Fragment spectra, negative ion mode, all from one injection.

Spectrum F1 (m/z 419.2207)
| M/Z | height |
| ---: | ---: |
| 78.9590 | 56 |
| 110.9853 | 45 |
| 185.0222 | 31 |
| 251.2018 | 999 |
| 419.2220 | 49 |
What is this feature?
Ranked ion formulas (unconfirmed): C20H36O7P- (87% of fragment height). Top candidate: [M-H]- of C20H37O7P. Under C20H36O7P-: fragments: 251.2018 C16H27O2-, 110.9853 CH4O4P-, 78.9590 O3P-. Energy setting: 27.5.

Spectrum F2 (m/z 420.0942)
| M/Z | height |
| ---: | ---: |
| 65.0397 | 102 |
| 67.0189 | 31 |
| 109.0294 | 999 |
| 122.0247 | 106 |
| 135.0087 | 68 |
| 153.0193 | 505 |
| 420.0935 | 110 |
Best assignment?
Ranked ion formulas (unconfirmed): C19H18NO10- (97% of fragment height); C20H22NO5S2- (97% of fragment height). Top candidate: [M-H]- of C19H19NO10. Under C19H18NO10-: peaks explained: 153.0193 C7H5O4-, 122.0247 C6H4NO2-, 109.0294 C6H5O2-, 65.0397 C5H5-. Energy setting: 27.5.

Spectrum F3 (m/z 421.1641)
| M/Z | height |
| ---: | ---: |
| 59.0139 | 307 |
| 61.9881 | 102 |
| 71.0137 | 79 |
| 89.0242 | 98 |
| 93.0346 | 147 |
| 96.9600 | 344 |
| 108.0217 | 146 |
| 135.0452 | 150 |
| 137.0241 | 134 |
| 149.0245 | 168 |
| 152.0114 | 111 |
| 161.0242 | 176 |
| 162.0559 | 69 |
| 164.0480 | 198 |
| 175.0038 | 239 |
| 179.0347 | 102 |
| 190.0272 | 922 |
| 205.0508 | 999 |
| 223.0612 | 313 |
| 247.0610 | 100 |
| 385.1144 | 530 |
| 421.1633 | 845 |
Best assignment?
Fragments with one fitting formula: 93.0346 C6H5O-, 89.0242 C3H5O3-, 71.0137 C3H3O2-, 59.0139 C2H3O2-. Energy setting: 27.5.

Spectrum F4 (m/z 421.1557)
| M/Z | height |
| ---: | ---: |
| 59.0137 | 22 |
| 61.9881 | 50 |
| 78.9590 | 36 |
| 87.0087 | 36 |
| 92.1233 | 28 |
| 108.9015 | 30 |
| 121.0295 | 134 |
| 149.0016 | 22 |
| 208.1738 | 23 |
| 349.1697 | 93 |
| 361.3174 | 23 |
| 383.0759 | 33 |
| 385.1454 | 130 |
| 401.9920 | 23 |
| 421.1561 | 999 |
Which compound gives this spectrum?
Tentative composition C27H21N2O3-. Energy setting: 27.5.

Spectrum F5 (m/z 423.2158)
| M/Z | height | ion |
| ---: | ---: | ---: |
| 78.9590 | 999 | O3P- |
| 110.9852 | 570 | CH4O4P- |
| 119.0503 | 31 |  |
| 423.2159 | 436 | C19H36O8P- precursor |
Identity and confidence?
Tentatively the lipid PA 16:0 (C19H37O8P, [M-H]-). Energy setting: 27.5.

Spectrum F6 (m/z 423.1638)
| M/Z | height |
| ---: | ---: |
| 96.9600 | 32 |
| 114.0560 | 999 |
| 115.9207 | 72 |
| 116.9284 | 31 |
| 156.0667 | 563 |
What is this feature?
Fragments with one fitting formula: 156.0667 C7H10NO3-, 114.0560 C5H8NO2-. Energy setting: 27.5.

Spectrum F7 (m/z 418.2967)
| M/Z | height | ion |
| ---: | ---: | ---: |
| 61.9884 | 55 |  |
| 72.0092 | 79 | C2H2NO2- |
| 74.0248 | 33 |  |
| 93.0346 | 71 | C6H5O- |
| 106.0423 | 31 |  |
| 107.0503 | 173 | C7H7O- |
| 119.0502 | 279 | C8H7O- |
| 136.0767 | 51 | C8H10NO- |
| 163.0401 | 286 | C9H7O3- |
| 180.0667 | 917 | C9H10NO3- |
| 254.2490 | 142 | C16H32NO- |
| 266.2480 | 32 |  |
| 304.2653 | 38 |  |
| 374.3066 | 128 | C24H40NO2- (CO2 lost) |
| 418.2968 | 999 | C25H40NO4- precursor |
Which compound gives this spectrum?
Likely Tyr-C16:0, CCCCCCCCCCCCCCCC(=O)NC(Cc1ccc(O)cc1)C(=O)O or a close isomer (C25H41NO4, [M-H]-). Class: Carboxylic acids and derivatives. Energy setting: 27.5.
Chance of each structure for C25H41NO4 [M-H]-: Tyr-C16:0, CCCCCCCCCCCCCCCC(=O)NC(Cc1ccc(O)cc1)C(=O)O (0.79); other (0.21)

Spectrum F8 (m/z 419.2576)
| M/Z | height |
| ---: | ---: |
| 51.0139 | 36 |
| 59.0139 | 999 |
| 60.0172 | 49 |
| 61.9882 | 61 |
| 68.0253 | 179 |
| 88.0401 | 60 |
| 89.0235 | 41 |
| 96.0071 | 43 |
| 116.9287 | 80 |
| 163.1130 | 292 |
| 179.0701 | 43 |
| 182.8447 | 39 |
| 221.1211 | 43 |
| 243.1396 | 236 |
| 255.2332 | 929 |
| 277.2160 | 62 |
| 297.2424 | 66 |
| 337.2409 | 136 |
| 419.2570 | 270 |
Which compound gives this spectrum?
Fragments with one fitting formula: 163.1130 C11H15O-, 88.0401 C3H6NO2-, 68.0253 C2H2N3-, 59.0139 C2H3O2-. Energy setting: 27.5.

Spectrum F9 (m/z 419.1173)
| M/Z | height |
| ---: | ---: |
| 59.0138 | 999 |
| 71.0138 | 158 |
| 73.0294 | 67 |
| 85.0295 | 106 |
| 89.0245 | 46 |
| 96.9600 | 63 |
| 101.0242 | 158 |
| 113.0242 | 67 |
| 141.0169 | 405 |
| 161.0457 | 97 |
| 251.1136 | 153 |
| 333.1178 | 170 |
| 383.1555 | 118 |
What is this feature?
Losses from the precursor: C3H2O3 to 333.1178. Fragments with one fitting formula: 161.0457 C6H9O5-, 113.0242 C5H5O3-, 101.0242 C4H5O3-, 85.0295 C4H5O2-, 73.0294 C3H5O2-, 71.0138 C3H3O2-, 59.0138 C2H3O2-. Energy setting: 27.5.

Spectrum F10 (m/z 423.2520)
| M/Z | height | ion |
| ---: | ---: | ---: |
| 78.9589 | 63 | O3P- |
| 110.9853 | 54 | CH4O4P- |
| 167.0119 | 35 |  |
| 255.2332 | 999 | C16H31O2- |
| 423.2522 | 105 | C20H40O7P- precursor |
Annotation?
Tentatively CCCCCCCCCCCCCCCC(=O)OCC(O)COP(=O)(O)OC or a related isomer (C20H41O7P, [M-H]-). Class: Glycerophospholipids. Energy setting: 27.5.
Chance of each structure for C20H41O7P [M-H]-: CCCCCCCCCCCCCCCC(=O)OCC(O)COP(=O)(O)OC (0.56); CCCCCCCCCCCCCCCC(=O)OC(CO)COP(=O)(O)OC (in silico) (0.04); (2-methoxy-3-phosphonooxypropyl) hexadecanoate, CCCCCCCCCCCCCCCC(=O)OCC(COP(=O)(O)O)OC (0.04); other (0.36)

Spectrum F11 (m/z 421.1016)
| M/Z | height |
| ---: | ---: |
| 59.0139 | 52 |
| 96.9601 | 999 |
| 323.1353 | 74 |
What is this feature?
Fragments with one fitting formula: 59.0139 C2H3O2-. Ranked ion formulas (unconfirmed): C13H25O13S- (95% of fragment height). Energy setting: 27.5.

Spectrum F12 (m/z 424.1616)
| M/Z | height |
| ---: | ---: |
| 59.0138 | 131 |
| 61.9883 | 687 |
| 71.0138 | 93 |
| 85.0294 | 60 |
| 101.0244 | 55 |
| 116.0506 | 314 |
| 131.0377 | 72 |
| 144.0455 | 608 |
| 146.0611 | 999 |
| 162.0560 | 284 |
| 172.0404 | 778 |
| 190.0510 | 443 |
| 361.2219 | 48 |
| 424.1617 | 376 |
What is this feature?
Ranked ion formulas (unconfirmed): C20H26NO9- (94% of fragment height); C21H30NO4S2- (94% of fragment height). Under C20H26NO9-: main product ions: 190.0510 C10H8NO3-, 172.0404 C10H6NO2-, 162.0560 C9H8NO2-, 146.0611 C9H8NO-, 144.0455 C9H6NO-, 116.0506 C8H6N-, 101.0244 C4H5O3-, 85.0294 C4H5O2-, 71.0138 C3H3O2-, 59.0138 C2H3O2-. Energy setting: 27.5.

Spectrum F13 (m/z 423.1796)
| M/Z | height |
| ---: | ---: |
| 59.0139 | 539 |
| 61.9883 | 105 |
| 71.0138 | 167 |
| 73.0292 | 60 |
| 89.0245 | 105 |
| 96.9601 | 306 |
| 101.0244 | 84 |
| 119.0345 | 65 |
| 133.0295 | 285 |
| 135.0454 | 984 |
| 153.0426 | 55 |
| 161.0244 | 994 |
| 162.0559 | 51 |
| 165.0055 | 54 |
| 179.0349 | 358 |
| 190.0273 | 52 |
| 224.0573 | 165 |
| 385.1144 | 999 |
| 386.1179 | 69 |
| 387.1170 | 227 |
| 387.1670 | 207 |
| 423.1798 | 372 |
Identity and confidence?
Fragments with one fitting formula: 101.0244 C4H5O3-, 89.0245 C3H5O3-, 73.0292 C3H5O2-, 71.0138 C3H3O2-, 59.0139 C2H3O2-. Energy setting: 27.5.

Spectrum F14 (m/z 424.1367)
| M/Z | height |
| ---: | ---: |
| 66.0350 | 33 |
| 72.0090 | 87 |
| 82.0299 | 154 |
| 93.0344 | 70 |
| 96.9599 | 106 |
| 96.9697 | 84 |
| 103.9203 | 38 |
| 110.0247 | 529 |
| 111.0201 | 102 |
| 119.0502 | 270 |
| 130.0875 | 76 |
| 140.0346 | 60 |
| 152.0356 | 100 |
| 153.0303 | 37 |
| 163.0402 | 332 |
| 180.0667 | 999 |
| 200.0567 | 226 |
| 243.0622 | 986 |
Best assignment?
Fragments with one fitting formula: 140.0346 C6H6NO3-, 130.0875 C6H12NO2-, 111.0201 C4H3N2O2-, 110.0247 C5H4NO2-, 93.0344 C6H5O-, 82.0299 C4H4NO-, 72.0090 C2H2NO2-. Ranked ion formulas (unconfirmed): C19H26N3O4S2- (92% of fragment height); C18H22N3O9- (88% of fragment height). Energy setting: 27.5.

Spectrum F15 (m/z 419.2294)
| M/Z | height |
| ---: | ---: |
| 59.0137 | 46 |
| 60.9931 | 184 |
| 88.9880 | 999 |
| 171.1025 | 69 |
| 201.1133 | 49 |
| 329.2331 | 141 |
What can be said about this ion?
Ranked ion formulas (unconfirmed): C20H35O9- (89% of fragment height); C21H31N4O5- (96% of fragment height). Under C20H35O9-: assigned ions: 329.2331 C18H33O5-, 201.1133 C10H17O4-, 171.1025 C9H15O3-, 88.9880 C2HO4-, 60.9931 CHO3-, 59.0137 C2H3O2-. Energy setting: 27.5.

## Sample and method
Species named by the depositors: Zea mays
Acquired on: Q Exactive
Title: Reference metabolome of Zea mays, several tissues, redundant spectra removed
